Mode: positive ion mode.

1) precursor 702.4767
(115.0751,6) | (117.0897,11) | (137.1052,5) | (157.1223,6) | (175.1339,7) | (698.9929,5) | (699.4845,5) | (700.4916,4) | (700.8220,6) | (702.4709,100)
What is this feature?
Small ions: 157.1223 C9H17O2+, 115.0751 C6H11O2+. Eluted at 8.9 min.

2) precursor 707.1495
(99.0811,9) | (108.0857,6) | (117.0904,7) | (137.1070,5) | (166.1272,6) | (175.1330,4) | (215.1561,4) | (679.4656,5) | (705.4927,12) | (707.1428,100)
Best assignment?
Small ions: 137.1070 C8H13N2+. Eluted at 9.1 min.

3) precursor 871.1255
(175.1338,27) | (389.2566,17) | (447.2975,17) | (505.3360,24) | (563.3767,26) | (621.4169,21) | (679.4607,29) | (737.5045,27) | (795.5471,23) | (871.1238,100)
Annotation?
No annotation. Eluted at 8.8 min.

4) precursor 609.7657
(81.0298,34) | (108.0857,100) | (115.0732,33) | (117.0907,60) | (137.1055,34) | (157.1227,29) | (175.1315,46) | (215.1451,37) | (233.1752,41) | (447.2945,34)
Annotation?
Small ions: 157.1227 C9H17O2+, 117.0907 C6H13O2+. Eluted at 8.9 min.

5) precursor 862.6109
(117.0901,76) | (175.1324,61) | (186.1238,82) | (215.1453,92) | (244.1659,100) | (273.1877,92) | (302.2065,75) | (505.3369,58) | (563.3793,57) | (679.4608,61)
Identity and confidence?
No annotation. Eluted at 8.8 min.

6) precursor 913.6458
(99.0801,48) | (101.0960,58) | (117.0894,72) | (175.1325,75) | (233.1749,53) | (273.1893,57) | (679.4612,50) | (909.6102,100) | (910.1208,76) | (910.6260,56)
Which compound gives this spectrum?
Small ions: 101.0960 C6H13O+, 99.0801 C6H11O+. Eluted at 8.9 min.

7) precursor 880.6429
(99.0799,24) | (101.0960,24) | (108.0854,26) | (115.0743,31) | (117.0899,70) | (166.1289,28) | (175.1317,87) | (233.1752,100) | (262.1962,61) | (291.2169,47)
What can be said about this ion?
Small ions: 101.0960 C6H13O+. Eluted at 9.0 min.

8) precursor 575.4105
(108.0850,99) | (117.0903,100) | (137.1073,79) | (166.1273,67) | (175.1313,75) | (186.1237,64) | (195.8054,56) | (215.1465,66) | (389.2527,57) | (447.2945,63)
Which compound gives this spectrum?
Small ions: 137.1073 C8H13N2+. Eluted at 8.8 min.

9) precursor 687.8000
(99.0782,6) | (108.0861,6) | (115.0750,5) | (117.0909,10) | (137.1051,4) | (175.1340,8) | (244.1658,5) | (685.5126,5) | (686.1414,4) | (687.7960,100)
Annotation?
Small ions: 117.0909 C6H13O2+, 115.0750 C6H11O2+. Eluted at 8.9 min.

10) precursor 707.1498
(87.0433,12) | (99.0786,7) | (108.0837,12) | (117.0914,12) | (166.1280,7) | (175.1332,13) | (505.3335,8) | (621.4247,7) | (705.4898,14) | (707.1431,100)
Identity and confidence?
Small ions: 117.0914 C6H13O2+, 87.0433 C4H7O2+. Eluted at 9.1 min.

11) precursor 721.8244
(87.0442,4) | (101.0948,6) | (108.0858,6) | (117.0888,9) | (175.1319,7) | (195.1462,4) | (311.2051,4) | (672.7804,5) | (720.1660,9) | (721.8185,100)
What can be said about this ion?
Small ions: 87.0442 C4H7O2+. Eluted at 9.0 min.

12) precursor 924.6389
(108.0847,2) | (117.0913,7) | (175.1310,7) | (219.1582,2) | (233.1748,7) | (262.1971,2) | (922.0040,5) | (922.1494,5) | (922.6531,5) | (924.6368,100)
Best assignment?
Small ions: 117.0913 C6H13O2+. Eluted at 8.9 min.

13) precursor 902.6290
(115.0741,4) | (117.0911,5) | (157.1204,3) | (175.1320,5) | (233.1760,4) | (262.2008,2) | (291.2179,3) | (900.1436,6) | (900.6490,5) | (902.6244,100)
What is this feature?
Small ions: 117.0911 C6H13O2+. Eluted at 8.9 min.

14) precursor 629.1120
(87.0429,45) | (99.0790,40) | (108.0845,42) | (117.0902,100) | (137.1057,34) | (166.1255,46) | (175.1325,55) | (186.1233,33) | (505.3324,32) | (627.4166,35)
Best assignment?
Unknown. Eluted at 9.1 min.

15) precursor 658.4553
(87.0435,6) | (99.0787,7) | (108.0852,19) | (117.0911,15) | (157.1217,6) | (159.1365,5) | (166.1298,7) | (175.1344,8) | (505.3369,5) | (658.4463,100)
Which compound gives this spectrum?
Small ions: 117.0911 C6H13O2+, 87.0435 C4H7O2+. Eluted at 9.0 min.

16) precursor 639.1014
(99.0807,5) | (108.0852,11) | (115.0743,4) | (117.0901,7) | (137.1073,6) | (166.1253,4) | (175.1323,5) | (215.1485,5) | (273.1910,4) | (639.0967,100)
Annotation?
Small ions: 137.1073 C8H13N2+, 99.0807 C6H11O+. Eluted at 8.9 min.

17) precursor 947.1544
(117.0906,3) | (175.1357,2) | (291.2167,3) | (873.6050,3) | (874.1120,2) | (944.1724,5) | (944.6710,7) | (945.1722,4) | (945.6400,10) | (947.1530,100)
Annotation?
Small ions: 117.0906 C6H13O2+. Eluted at 8.9 min.

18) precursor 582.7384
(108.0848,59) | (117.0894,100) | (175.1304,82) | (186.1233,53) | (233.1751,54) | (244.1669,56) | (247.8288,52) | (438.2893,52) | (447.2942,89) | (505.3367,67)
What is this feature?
Unknown. Eluted at 8.8 min.

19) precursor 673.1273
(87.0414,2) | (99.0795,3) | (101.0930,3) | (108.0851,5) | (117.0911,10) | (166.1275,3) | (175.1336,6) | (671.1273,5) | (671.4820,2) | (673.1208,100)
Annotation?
Small ions: 117.0911 C6H13O2+. Eluted at 9.0 min.

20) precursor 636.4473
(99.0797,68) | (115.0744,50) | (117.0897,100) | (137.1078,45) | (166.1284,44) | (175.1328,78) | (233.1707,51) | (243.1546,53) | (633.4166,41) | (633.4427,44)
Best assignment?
Small ions: 137.1078 C8H13N2+. Eluted at 9.1 min.

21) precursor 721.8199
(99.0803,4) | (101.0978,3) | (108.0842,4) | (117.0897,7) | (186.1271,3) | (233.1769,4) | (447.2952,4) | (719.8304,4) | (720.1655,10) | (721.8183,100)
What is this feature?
Small ions: 99.0803 C6H11O+. Eluted at 9.1 min.

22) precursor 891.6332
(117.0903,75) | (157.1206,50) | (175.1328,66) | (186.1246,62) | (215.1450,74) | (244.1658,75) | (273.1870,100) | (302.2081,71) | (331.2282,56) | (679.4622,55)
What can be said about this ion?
Unassigned. Eluted at 9.0 min.

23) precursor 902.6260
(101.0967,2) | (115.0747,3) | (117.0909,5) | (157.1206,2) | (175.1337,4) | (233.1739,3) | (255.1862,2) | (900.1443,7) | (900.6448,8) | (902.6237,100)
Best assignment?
Small ions: 117.0909 C6H13O2+. Eluted at 9.0 min.

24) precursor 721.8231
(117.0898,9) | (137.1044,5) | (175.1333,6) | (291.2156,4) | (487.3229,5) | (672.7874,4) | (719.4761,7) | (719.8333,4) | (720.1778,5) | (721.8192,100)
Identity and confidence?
No confident match or formula. Eluted at 9.0 min.

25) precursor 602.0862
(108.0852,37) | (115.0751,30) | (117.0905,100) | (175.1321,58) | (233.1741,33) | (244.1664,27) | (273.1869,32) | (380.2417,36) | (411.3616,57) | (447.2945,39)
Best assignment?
Small ions: 115.0751 C6H11O2+. Eluted at 9.0 min.

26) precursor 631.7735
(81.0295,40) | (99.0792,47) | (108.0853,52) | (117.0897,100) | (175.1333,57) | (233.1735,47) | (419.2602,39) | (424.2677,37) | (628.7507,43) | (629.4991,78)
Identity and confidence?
Unknown. Eluted at 8.9 min.

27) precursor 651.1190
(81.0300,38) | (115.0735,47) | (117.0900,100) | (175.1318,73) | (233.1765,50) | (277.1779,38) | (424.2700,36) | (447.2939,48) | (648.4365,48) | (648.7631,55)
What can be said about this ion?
Unassigned. Eluted at 9.0 min.

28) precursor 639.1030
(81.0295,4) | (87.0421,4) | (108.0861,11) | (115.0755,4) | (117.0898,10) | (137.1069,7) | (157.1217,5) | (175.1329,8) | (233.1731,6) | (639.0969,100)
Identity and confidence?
Small ions: 137.1069 C8H13N2+, 115.0755 C6H11O2+. Eluted at 8.8 min.

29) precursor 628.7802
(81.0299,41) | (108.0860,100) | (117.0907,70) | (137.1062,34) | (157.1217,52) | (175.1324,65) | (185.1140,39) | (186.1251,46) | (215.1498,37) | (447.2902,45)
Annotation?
Small ions: 117.0907 C6H13O2+. Eluted at 9.1 min.

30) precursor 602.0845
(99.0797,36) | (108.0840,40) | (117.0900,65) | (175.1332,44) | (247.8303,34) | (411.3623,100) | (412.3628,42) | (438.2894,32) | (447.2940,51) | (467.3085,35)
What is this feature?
Unknown. Eluted at 9.0 min.

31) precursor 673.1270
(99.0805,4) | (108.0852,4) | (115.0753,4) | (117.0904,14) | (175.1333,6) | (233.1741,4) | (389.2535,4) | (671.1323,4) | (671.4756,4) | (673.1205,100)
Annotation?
Small ions: 115.0753 C6H11O2+, 99.0805 C6H11O+. Eluted at 8.9 min.

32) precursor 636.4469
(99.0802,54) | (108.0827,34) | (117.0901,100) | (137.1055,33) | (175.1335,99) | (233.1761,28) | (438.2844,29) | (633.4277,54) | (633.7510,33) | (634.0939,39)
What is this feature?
Small ions: 99.0802 C6H11O+. Eluted at 9.0 min.

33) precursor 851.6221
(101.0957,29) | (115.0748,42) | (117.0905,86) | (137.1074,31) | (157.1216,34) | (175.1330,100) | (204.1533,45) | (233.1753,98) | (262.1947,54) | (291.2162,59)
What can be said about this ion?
Small ions: 137.1074 C8H13N2+, 101.0957 C6H13O+. Eluted at 8.8 min.

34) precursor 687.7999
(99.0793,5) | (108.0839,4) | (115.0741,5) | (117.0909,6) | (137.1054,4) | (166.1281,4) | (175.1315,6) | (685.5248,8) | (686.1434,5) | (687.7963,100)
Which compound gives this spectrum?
Small ions: 117.0909 C6H13O2+. Eluted at 8.9 min.
